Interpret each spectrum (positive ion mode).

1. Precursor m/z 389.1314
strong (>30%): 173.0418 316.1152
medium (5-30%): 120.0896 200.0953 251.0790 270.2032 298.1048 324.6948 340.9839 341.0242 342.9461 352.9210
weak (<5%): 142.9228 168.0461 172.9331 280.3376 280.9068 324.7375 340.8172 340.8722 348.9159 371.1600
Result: Tentatively Tryptophan 2-C-mannoside, NC(Cc1c(C2OC(CO)C(O)C(O)C2O)[nH]c2ccccc12)C(=O)O (C17H22N2O7, [M+Na]+). Another ion of the same compound would help confirm this. (p = 0.53). Retention 1.9 min.
Assigned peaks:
  173.0418: C5H10NaO5+
  251.0790: C13H12N2NaO2+
  298.1048: C15H17NNaO4+
  316.1152: C15H19NNaO5+

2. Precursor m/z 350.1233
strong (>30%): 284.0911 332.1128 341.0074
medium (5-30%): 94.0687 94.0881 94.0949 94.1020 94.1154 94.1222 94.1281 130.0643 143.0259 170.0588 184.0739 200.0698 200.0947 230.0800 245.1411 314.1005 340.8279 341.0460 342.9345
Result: C17H20NO7+; most likely C17H19NO7 as [M+H]+. No structure assigned. (p = 0.73). Retention 1.9 min.
Assigned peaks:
  130.0643: C9H8N+
  170.0588: C11H8NO+
  200.0698: C12H10NO2+
  230.0800: C13H12NO3+
  284.0911: C16H14NO4+
  314.1005: C17H16NO5+
  332.1128: C17H18NO6+

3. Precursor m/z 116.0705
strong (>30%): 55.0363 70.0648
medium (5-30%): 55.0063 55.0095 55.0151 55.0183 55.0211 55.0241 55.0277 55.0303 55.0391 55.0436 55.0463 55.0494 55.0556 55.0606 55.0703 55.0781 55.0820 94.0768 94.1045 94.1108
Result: Ion formula C5H10NO2+; adduct and structure open. Possibly formed in the source. Some main peaks are unassigned, so the spectrum may be mixed. Retention 2.4 min.

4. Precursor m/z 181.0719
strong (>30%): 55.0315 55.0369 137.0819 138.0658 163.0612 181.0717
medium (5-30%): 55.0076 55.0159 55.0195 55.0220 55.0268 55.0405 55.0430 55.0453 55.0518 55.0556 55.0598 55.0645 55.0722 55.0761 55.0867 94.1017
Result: Tentatively Theobromine, Cn1cnc2c1c(=O)[nH]c(=O)n2C (C7H8N4O2, [M+H]+). Retention 2.7 min.

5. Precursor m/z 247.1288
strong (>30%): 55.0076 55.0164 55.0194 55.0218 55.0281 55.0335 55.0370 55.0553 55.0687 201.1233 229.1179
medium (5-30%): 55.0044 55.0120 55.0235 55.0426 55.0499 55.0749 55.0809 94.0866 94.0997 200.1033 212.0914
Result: C10H19N2O5+; most likely C10H18N2O5 as [M+H]+. No structure assigned. Some main peaks are unassigned, so the spectrum may be mixed. Retention 3.5 min.

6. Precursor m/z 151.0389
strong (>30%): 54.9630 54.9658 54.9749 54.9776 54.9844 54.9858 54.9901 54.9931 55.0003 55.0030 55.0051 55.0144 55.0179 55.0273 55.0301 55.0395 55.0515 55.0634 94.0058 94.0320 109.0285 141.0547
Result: Ion formula probably C8H7O3+. Some main peaks are unassigned, so the spectrum may be mixed. Retention 4.1 min.

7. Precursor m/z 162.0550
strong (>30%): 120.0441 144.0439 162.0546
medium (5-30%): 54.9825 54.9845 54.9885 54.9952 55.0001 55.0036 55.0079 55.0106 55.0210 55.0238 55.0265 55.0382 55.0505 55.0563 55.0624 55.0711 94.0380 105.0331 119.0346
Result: C9H8NO2+; most likely C9H7NO2 as [M+H]+. No structure assigned. Some main peaks are unassigned, so the spectrum may be mixed. Retention 4.3 min.

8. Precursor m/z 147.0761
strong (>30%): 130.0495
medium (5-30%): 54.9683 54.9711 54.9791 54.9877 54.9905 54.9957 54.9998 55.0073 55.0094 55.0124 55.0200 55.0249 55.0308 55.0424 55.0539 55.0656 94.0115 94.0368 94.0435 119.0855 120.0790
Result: Ion formula probably C5H11N2O3+. (p = 0.89). Retention 4.9 min.
Assigned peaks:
  55.0539: C4H7+
  130.0495: C5H8NO3+

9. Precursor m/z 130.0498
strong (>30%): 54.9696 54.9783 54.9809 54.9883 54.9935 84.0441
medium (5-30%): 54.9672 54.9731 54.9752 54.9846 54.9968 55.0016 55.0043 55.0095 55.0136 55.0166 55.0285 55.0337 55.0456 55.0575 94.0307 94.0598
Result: C5H8NO3+; most likely C5H7NO3 as [M+H]+. No structure assigned. Some main peaks are unassigned, so the spectrum may be mixed. Retention 6.2 min.

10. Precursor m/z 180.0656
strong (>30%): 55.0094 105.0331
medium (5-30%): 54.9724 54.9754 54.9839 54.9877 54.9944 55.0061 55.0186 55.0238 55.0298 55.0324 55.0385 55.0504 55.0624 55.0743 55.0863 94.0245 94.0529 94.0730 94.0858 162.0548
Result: Tentatively Hippuric acid, O=C(O)CNC(=O)c1ccccc1 or a related isomer (C9H9NO3, [M+H]+). Some main peaks are unassigned, so the spectrum may be mixed. Retention 6.6 min.

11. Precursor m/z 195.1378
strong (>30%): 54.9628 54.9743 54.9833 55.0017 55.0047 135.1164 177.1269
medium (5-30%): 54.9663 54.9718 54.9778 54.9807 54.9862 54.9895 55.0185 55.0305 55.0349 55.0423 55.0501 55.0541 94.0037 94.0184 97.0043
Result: Ion formula C12H19O2+; adduct and structure open. Some main peaks are unassigned, so the spectrum may be mixed. Retention 7.4 min.

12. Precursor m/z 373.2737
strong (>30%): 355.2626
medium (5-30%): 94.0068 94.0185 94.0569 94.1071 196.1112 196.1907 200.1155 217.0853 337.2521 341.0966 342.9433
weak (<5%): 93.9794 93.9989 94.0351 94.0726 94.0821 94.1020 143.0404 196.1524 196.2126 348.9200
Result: C24H37O3+; most likely C24H36O3 as [M+H]+. No structure assigned. Likely class: Steroids and steroid derivatives. (p = 0.82). Retention 8.1 min.
Assigned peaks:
  217.0853: C13H13O3+
  337.2521: C24H33O+
  355.2626: C24H35O2+

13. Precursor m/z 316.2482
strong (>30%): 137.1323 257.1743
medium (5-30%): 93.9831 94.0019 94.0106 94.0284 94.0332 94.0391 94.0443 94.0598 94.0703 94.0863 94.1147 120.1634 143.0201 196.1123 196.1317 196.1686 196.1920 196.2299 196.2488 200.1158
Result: Ion formula C17H34NO4+; adduct and structure open. Retention 8.2 min.

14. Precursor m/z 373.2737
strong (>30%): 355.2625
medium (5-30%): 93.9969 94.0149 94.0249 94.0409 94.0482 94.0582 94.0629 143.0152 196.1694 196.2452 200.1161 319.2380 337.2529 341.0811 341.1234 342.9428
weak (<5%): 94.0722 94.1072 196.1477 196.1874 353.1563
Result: Ion formula C24H37O3+; adduct and structure open. Likely class: Steroids and steroid derivatives. (p = 1.00). Retention 8.4 min.
Structure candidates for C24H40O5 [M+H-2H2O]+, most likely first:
  Muricholic acid, CC(CCC(=O)O)C1CCC2C3C(O)C(O)C4CC(O)CCC4(C)C3CCC12C: 23%
  other: 77%
Assigned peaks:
  337.2529: C24H33O+
  355.2625: C24H35O2+

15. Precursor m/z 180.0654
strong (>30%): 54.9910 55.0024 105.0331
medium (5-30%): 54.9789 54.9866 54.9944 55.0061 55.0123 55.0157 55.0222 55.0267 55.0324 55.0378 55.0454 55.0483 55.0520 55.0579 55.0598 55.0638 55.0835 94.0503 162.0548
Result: Tentatively Hippuric acid, O=C(O)CNC(=O)c1ccccc1 or a related isomer (C9H9NO3, [M+H]+). Some main peaks are unassigned, so the spectrum may be mixed. Retention 8.4 min.

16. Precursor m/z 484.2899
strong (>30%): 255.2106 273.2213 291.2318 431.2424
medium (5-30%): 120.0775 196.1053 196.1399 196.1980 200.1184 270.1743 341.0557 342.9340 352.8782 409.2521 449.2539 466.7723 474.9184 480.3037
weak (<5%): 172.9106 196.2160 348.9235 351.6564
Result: Tentatively Androsterone glucuronide, CC12CCC3C(CCC4CC(OC5OC(C(=O)O)C(O)C(O)C5O)CCC43C)C1CCC2=O or a related isomer (C25H38O8, [M+NH4]+). Likely class: Steroids and steroid derivatives. (p = 0.54). Retention 8.7 min.
Structure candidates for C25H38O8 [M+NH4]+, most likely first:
  Androsterone glucuronide, CC12CCC3C(CCC4CC(OC5OC(C(=O)O)C(O)C(O)C5O)CCC43C)C1CCC2=O: 54%
  5alpha-dihydrotestosterone 17-O-(beta-glucuronate), CC12CCC(=O)CC1CCC1C2CCC2(C)C(OC3OC(C(=O)O)C(O)C(O)C3O)CCC12: 13%
  CC12CCC3C(CCC4CC(OC(=O)C5OC(O)C(O)C(O)C5O)CCC43C)C1CCC2=O: 7%
  other: 26%
Assigned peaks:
  255.2106: C19H27+
  273.2213: C19H29O+
  291.2318: C19H31O2+
  431.2424: C25H35O6+
  449.2539: C25H37O7+

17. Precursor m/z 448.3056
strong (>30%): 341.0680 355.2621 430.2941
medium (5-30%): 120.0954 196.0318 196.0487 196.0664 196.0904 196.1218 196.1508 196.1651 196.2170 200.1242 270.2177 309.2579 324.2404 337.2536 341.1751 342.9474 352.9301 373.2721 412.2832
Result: C26H42NO5+; most likely C26H41NO5 as [M+H]+. No structure assigned. Retention 9.1 min.

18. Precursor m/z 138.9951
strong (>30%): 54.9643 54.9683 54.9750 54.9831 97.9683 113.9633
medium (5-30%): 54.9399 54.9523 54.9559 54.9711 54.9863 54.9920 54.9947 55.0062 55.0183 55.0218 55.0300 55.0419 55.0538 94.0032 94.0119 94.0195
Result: No formula scored well. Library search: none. Retention 10.0 min.

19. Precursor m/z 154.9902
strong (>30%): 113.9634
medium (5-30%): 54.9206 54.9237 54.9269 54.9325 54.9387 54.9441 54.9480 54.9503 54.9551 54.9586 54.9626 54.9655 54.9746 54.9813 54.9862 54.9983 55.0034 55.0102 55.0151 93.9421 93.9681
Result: Reads as inorganic or metal-containing ion. (p = 0.80). Retention 10.7 min.

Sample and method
Organism or sample type: Homo sapiens
Mass spectrometer: LTQ Orbitrap
Material: urine
Time: 360 min
Method: positive ionization, DDA, LTQ Orbitrap
Treatment: blueberry (Vaccinium corymbosum) supplement
Data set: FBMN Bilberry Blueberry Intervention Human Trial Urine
